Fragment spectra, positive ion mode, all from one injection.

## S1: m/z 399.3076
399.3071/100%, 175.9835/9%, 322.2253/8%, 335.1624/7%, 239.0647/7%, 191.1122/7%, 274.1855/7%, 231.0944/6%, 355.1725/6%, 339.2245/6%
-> Best ion formula, uncertain: C21H44NaO5+. This ion alone may not settle the call. RT = 6.6 min

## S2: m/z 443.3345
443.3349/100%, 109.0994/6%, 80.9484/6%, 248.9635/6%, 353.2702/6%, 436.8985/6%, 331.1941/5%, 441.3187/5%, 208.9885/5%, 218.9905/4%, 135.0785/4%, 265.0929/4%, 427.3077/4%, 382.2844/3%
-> Composition C23H48NaO6+; not identified further. This ion alone may not settle the call. RT = 6.6 min

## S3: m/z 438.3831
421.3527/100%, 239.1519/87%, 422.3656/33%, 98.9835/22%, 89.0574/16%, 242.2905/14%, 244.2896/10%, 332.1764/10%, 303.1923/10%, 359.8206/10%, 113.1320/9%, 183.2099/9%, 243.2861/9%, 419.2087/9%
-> By mass alone: 113.1320 C8H17+. RT = 6.7 min

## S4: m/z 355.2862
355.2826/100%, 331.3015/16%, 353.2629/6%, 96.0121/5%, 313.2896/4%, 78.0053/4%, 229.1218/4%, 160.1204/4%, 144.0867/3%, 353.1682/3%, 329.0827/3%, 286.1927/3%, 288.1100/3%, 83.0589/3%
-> Best ion formula, uncertain: C21H39O4+. This scan alone may not settle the call. RT = 6.7 min

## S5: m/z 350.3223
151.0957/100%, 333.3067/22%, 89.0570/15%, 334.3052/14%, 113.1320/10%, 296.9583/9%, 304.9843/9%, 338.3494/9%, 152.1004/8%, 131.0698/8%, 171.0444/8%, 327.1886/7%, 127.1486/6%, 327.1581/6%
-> By mass alone: 127.1486 C9H19+, 113.1320 C8H17+. RT = 6.8 min

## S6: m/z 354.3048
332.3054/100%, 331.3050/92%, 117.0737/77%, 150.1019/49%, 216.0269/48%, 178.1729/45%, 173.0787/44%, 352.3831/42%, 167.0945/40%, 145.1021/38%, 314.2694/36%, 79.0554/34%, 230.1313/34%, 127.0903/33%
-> By mass alone: 150.1019 C8H12N3+. RT = 6.9 min

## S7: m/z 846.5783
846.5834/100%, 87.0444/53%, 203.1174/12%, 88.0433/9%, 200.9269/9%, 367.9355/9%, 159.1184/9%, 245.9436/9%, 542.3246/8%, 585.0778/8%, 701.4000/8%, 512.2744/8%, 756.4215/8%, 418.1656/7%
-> By mass alone: 87.0444 C4H7O2+. RT = 7.0 min

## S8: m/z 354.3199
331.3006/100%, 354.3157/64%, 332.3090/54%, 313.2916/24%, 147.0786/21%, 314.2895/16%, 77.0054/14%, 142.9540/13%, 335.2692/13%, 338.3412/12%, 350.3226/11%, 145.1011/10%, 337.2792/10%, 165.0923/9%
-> By mass alone: 145.1011 C11H13+. RT = 7.1 min

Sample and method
MS platform: maXis
Study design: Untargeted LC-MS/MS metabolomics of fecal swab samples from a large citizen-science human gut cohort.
Run type: blank
Data set: AmericanGut3K dataset
